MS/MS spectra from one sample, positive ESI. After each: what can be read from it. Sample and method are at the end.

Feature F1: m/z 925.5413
strong (>30%): 645.229 [C35H34N4NaO7+] 923.530 646.236 925.545 [C55H74N4NaO7+ (precursor)]
medium (5-30%): 551.208 569.218 [C33H30N4NaO4+] 647.254 595.199 627.218 [C35H32N4NaO6+] 552.218 648.246 553.206 585.246 [C34H34N4NaO4+] 629.220
Call: Best ion formula, uncertain: C55H74N4NaO7+. Another ion of the same compound would help confirm this. Estimated probability 0.69. Eluted at 11.2 min.

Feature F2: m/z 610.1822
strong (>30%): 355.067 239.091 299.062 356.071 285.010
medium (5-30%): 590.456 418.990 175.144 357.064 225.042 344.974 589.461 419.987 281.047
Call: Reads as siloxane background ion. Estimated probability 0.95. Eluted at 10.1 min.

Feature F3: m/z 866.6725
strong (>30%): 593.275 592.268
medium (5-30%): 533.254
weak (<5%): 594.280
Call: Best ion formula, uncertain: C48H93NNaO10+. Another ion of the same compound would help confirm this. Much of the strong signal is not assigned to this ion. Eluted at 10.6 min.

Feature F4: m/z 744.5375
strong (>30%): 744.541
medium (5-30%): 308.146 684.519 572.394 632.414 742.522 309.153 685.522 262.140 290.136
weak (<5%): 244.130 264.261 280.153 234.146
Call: Precursor loses C2H4O2 to 684.519. No confident formula. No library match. Eluted at 9.4 min.

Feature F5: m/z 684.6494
strong (>30%): 282.278 [C18H36NO+] 264.266 300.288 666.640 [C42H84NO4+ (loss of H2O)]
medium (5-30%): 283.280 265.254 648.626 [C42H82NO3+ (loss of 2 H2O)] 667.642 252.270 [C17H34N+] 384.380 301.292 266.254 668.649 318.298 [C18H40NO3+]
Call: A weak lead: Cer 42:0;O4, C42H85NO5, [M+H]+. A better scan would help confirm this. Estimated probability 0.69. Eluted at 9.4 min.

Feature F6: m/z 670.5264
strong (>30%): 211.059 [C10H11O5+]
medium (5-30%): 193.048 213.072 212.064 229.069 [C10H13O6+] 195.064 [C10H11O4+] 165.055 [C9H9O3+] 325.196 [C25H25+] 183.067 259.213
weak (<5%): 137.059 [C8H9O2+] 133.086 161.130 126.138
Call: C38H72NO8+; most likely C38H68O8 as [M+NH4]+. No structure assigned. A better scan would help confirm this. Estimated probability 0.75. Eluted at 9.4 min.
Chance of each structure for C38H68O8 [M+NH4]+: CCCCCCCCCCCCC(O)C1CCC(C(O)CCCC2OC(C)(C)OC2CCCCCC(O)CC2=CC(C)OC2=O)O1 15%; CCCCCCCCCCCCC(O)C1CCC(C(O)CCC2CC(CCCCCC(O)CC3=CC(C)OC3=O)OC(C)(C)O2)O1 9%; CCCCCCCCCCCCC1OC(C)(C)OC1CCC(O)C1CCC(CC(O)CCCCCC(O)CC2=CC(C)OC2=O)O1 7%; CCCCCCCCCCCCC(O)C1CCC(C(O)CCC(O)C2CCC(CCCCCCC(O)CC3=CC(C)OC3=O)O2)O1 4%; other 65%

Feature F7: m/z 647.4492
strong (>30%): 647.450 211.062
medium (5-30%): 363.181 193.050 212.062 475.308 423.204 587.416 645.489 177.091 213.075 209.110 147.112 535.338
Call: Composition C36H64NaO8+; not identified further. A better scan would help confirm this. Eluted at 9.4 min.

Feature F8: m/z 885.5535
strong (>30%): 885.552 [C55H73N4O6+ (precursor)]
medium (5-30%): 593.282 825.533 [C53H69N4O4+ (loss of C2H4O2)] 592.263 826.544
weak (<5%): 609.268 [C35H37N4O6+] 594.273 607.252 [C35H35N4O6+] 533.245 [C34H33N2O4+] 547.232 [C33H31N4O4+] 548.241 [C35H34NO5+] 614.482 827.521 371.242
Call: Best ion formula, uncertain: C55H73N4O6+. A better scan would help confirm this. Estimated probability 0.74. Eluted at 10.8 min.
Chance of each structure for C55H72N4O6 [M+H]+: Pheophytin-b, C=Cc1c(C)c2cc3nc(c4c5[nH]c(cc6nc(cc1[nH]2)C(C=O)=C6CC)c(C)c5C(=O)C4C(=O)OC)C(CCC(=O)OCC=C(C)CCCC(C)CCCC(C)CCCC(C)C)C3C 10%; C=CC1=C(CO)c2cc3[nH]c(cc4nc(c5c6[nH]c(cc1n2)c(C)c6C(O)=C5C(=O)OC)C(CCC(=O)OCC=C(C)CCCC(C)CCCC(C)CCCC(C)C)C4C)c(C)c3C=C 4%; CCC1c2cc3[nH]c4c(c3C)C(=O)C(C(=O)OC)=c4c3nc(cc4[nH]c(cc(n2)C1C)c(=C(C)O)c4C)C(C)C3CCC(=O)OCC=C(C)CCCC(C)CCC=C(C)CCC=C(C)C 4%; C=CC1=C(C)c2cc3[nH]c(c4c5nc(cc6[nH]c(cc1n2)c(C=O)c6CC)C(C)=C5C(=O)C4C(=O)OC)C(CCC(=O)OCC=C(C)CCCC(C)CCCC(C)CCCC(C)C)C3C 3%; other 79%

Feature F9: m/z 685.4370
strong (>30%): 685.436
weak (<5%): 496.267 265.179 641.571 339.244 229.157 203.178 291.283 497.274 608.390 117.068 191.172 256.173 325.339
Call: Best ion formula, uncertain: C42H63NaO4P+. Another ion of the same compound would help confirm this. Eluted at 10.3 min.

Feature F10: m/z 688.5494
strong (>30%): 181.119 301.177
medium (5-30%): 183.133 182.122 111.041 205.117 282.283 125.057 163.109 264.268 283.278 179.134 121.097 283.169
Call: By mass alone: 121.097 C4H13N2O2+. No confident formula. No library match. Eluted at 9.2 min.

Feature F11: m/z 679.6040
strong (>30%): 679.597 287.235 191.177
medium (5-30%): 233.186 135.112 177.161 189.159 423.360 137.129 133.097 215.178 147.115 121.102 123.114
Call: By mass alone: 135.112 C5H15N2O2+, 133.097 C5H13N2O2+. No confident formula. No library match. Eluted at 10.7 min.

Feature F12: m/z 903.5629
strong (>30%): 605.239 [C35H33N4O6+] 606.241 903.563 [C55H75N4O7+ (precursor)] 623.248 [C35H35N4O7+]
medium (5-30%): 607.246 545.216 [C33H29N4O4+] 624.253 885.555 [C55H73N4O6+ (loss of H2O)] 573.210 546.218 886.571 591.255 625.267 [C35H37N4O7+] 529.221
Call: Best ion formula, uncertain: C55H75N4O7+. Estimated probability 0.51. Eluted at 11.2 min.
Chance of each structure for C55H74N4O7 [M+H]+: C=Cc1c(C)c2cc3nc(c4c5[nH]c(cc6nc(cc1[nH]2)C(C=O)=C6CC)c(C)c5C(=O)C4(O)C(=O)OC)C(CCC(=O)OCCC(C)CCCC(C)CCCC(C)CCCC(C)C)C3C (in silico) 10%; other 90%

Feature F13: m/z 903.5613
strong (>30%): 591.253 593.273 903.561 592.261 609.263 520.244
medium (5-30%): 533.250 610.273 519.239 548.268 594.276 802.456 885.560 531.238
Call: C55H75N4O7+; most likely C55H74N4O7 as [M+H]+. No structure assigned. Eluted at 10.0 min.

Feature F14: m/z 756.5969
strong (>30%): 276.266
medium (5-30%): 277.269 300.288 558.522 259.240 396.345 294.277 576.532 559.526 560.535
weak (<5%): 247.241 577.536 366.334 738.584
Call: Composition C43H82NO9+; not identified further. Another ion of the same compound would help confirm this. Eluted at 9.3 min.

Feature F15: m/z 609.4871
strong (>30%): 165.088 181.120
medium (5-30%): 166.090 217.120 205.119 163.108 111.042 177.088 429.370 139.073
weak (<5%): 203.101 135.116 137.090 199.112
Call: Best ion formula, uncertain: C40H65O4+. A better scan would help confirm this. Much of the strong signal is not assigned to this ion. Eluted at 9.6 min.

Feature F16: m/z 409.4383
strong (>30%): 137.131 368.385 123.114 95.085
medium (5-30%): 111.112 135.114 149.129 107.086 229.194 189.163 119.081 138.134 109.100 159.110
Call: By mass alone: 119.081 C4H11N2O2+, 107.086 C8H11+, 95.085 C7H11+. No confident formula. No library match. Eluted at 9.5 min.

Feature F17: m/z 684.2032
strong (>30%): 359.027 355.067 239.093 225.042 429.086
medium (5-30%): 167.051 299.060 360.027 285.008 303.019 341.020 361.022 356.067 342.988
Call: Reads as siloxane background ion. Estimated probability 0.95. Eluted at 10.8 min.

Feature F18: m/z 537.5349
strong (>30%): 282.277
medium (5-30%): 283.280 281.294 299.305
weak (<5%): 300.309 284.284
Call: Composition C34H69N2O2+; not identified further. A better scan would help confirm this. Eluted at 10.4 min.

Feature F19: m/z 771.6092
strong (>30%): 340.209 228.084 554.400 452.335 [C26H46NO5+] 666.527 [C39H72NO7+] 182.081 [C9H12NO3+] 512.365 211.059 [C10H11O5+] 470.345 [C26H48NO6+] 242.102 [C11H16NO5+] 322.199 [C18H28NO4+]
medium (5-30%): 200.089 667.539 [C42H71N2O4+] 223.098 [C15H13NO+•]
Call: C43H83N2O9+; most likely C43H79NO9 as [M+NH4]+. No structure assigned. Estimated probability 0.75. Eluted at 9.3 min.

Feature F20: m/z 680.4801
strong (>30%): 495.265 [C30H40O4P+] 551.327 [C34H48O4P+] 607.392 [C38H56O4P+ (loss of C4H11N)] 552.331
medium (5-30%): 496.268 663.454 [C42H64O4P+ (loss of NH3)] 608.396 439.204 [C26H32O4P+] 664.455 383.136 440.207
weak (<5%): 609.404 [C38H58O4P+ (loss of C4H9N)] 497.269 553.336
Call: Likely Tris(2,4-di-tert-butylphenyl)phosphate, CC(C)(C)c1ccc(OP(=O)(Oc2ccc(C(C)(C)C)cc2C(C)(C)C)Oc2ccc(C(C)(C)C)cc2C(C)(C)C)c(C(C)(C)C)c1 (C42H63O4P, [M+NH4]+). Estimated probability 0.80. Eluted at 10.3 min.
Chance of each structure for C42H63O4P [M+NH4]+: Tris(2,4-di-tert-butylphenyl)phosphate, CC(C)(C)c1ccc(OP(=O)(Oc2ccc(C(C)(C)C)cc2C(C)(C)C)Oc2ccc(C(C)(C)C)cc2C(C)(C)C)c(C(C)(C)C)c1 80%; other 20%

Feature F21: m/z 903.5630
strong (>30%): 903.565 [C55H75N4O7+ (precursor)] 885.556 [C55H73N4O6+ (loss of H2O)] 593.275 [C35H37N4O5+]
medium (5-30%): 886.562 [C55H74N4O6+•] 594.280 592.271 [C37H38NO6+] 533.254 607.258 [C35H35N4O6+] 825.523 [C54H69N2O5+ (loss of CH6N2O2)] 547.229 [C30H33N3O7+•] 901.536 887.565 609.252 534.252 [C34H34N2O4+•]
Call: C55H75N4O7+; most likely C55H74N4O7 as [M+H]+. No structure assigned. Estimated probability 0.77. Eluted at 9.5 min.

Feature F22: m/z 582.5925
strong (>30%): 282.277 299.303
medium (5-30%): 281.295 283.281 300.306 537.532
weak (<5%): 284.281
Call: Best ion formula, uncertain: C36H76N3O2+. A better scan would help confirm this. Eluted at 10.4 min.

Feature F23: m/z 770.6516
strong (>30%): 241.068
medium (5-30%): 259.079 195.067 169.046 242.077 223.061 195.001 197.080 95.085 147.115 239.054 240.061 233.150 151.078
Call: By mass alone: 95.085 C7H11+. No confident formula. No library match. Eluted at 11.1 min.

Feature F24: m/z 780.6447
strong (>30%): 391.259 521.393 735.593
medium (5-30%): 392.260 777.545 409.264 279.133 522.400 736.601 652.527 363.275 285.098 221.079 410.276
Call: No confident formula. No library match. Eluted at 9.7 min.

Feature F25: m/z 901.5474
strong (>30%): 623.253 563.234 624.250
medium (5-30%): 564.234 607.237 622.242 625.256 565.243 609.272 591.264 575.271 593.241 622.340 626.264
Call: C55H73N4O7+; most likely C55H72N4O7 as [M+H]+. No structure assigned. Eluted at 10.5 min.

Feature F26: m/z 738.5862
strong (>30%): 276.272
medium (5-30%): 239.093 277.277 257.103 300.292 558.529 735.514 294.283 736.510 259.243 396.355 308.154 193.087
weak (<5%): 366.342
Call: Composition C43H80NO8+; not identified further. A better scan would help confirm this. Much of the strong signal is not assigned to this ion. Eluted at 9.3 min.

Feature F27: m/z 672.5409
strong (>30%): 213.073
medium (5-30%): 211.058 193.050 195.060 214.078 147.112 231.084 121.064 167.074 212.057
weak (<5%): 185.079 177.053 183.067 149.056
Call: Best ion formula, uncertain: C38H74NO8+. A better scan would help confirm this. Much of the strong signal is not assigned to this ion. Eluted at 9.4 min.

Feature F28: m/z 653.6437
strong (>30%): 257.246 [C16H33O2+]
medium (5-30%): 109.098 258.250 239.236 [C16H31O+] 111.112 95.081 103.070 275.258 [C16H35O3+] 137.129 123.112 125.131 125.092 110.102 610.508
Call: Best ion formula, uncertain: C42H85O4+. Estimated probability 0.90. Eluted at 10.1 min.

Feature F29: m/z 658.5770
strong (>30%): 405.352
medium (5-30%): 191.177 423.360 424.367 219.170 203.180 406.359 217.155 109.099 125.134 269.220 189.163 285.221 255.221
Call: Best ion formula, uncertain: C42H76NO4+. A better scan would help confirm this. Much of the strong signal is not assigned to this ion. Eluted at 10.9 min.

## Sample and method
Source: Atta texana
MS platform: maXis
Method: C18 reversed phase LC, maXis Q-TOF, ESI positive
Extract: dichloromethane-methanol (2:1)
Setting: fungus garden layer D
Material: fungus garden
Study: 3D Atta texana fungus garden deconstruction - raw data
